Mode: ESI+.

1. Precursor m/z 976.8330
489.7838;2
468.7056;2
109.1013;3
105.0710;2
97.0768;2
95.0862;7 <C7H11+>
93.0705;2
91.9312;15
91.0548;4
81.0707;7 <C6H9+>
75.1005;2
74.0972;100 <C4H12N+>
71.0611;3
Identity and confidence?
Best ion formula, uncertain: C61H111NNaO6+. This ion alone may not settle the call. Observed at 16.0 min.

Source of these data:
Organism: Homo sapiens
Instrument: Q-Exactive
Preparation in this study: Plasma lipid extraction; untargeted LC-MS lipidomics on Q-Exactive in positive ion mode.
Method: positive mode LC-MS, Q-Exactive
Material: plasma
Clinical group: early-stage lung cancer
Title: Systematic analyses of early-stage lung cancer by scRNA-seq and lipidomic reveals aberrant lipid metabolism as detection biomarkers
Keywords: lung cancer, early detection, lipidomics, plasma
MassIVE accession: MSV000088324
